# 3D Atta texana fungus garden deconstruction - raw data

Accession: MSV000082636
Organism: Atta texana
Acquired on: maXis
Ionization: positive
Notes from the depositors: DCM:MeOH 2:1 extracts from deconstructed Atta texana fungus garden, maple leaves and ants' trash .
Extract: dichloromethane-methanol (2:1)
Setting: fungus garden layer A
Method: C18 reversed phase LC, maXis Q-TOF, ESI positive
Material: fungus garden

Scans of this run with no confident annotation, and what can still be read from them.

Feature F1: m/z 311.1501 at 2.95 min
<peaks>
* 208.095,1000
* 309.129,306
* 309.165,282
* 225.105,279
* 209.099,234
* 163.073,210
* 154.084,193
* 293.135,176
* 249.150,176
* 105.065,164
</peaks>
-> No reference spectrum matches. No formula scored well. By mass alone: 105.065 C3H9N2O2+.

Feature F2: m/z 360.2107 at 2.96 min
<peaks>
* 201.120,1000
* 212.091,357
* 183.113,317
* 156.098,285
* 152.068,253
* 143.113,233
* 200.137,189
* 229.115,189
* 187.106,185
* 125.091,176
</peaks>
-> Best ion formula, uncertain: C16H30N3O6+. A better scan would help confirm this.

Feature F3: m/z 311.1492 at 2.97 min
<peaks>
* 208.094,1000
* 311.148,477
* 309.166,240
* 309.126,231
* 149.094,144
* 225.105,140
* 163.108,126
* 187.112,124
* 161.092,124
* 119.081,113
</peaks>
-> Best ion formula, uncertain: C16H23O6+. A better scan would help confirm this.

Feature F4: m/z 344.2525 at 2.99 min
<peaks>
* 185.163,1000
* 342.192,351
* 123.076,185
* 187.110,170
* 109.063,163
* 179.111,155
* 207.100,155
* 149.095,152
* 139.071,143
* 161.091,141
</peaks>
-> Best ion formula, uncertain: C17H34N3O4+. A better scan would help confirm this.

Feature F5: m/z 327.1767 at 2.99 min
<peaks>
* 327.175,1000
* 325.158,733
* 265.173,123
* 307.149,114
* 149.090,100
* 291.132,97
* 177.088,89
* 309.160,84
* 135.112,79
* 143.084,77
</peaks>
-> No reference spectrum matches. No formula scored well. By mass alone: 135.112 C5H15N2O2+.

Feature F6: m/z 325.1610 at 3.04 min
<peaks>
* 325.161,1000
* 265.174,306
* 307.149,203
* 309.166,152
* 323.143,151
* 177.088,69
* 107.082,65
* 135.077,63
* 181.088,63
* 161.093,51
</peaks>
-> Best ion formula, uncertain: C15H26NaO6+. A better scan would help confirm this.

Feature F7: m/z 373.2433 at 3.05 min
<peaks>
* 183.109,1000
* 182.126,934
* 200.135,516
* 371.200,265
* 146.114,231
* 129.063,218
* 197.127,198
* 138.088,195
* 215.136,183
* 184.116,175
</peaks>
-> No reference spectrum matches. No formula scored well.

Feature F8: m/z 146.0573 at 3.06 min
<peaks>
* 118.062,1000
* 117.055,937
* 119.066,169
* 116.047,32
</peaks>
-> Best ion formula, uncertain: C7H9NNaO+. (p = 0.84).
Annotated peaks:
118.062 = C6H9NNa+ (CO lost)

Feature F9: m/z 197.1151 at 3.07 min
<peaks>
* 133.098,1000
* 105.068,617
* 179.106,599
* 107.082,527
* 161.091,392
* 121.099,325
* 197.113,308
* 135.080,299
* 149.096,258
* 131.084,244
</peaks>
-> Best ion formula, uncertain: C9H18NaO3+. A better scan would help confirm this. (p = 0.80)

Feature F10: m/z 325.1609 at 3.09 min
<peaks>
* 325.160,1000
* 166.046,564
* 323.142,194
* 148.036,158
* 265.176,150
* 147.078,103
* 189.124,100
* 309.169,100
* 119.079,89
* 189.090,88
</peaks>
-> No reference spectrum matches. No formula scored well.

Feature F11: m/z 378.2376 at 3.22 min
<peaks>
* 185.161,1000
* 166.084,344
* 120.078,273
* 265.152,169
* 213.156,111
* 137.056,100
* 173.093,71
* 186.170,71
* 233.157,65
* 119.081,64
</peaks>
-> C20H32N3O4+; most likely C20H31N3O4 as [M+H]+. No structure assigned. Much of the strong signal is not assigned to this ion.

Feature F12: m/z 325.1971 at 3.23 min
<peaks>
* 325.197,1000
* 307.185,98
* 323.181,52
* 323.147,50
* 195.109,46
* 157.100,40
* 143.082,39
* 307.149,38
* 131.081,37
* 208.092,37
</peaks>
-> Best ion formula, uncertain: C16H30NaO5+. A better scan would help confirm this.

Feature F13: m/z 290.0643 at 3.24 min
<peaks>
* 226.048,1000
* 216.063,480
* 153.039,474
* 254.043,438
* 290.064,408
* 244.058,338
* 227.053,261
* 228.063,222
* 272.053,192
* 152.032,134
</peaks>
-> Composition C14H12NO6+; not identified further.

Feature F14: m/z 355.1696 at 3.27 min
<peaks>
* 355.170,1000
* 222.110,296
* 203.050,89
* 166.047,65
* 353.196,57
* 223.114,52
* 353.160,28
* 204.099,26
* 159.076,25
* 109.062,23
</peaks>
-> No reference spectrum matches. No formula scored well. By mass alone: 159.076 C6H11N2O3+.

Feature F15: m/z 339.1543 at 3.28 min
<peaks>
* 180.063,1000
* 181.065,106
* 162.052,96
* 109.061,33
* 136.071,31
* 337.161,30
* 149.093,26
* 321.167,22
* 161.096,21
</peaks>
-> C16H23N2O6+; most likely C16H22N2O6 as [M+H]+. No structure assigned. A better scan would help confirm this. (p = 0.73)
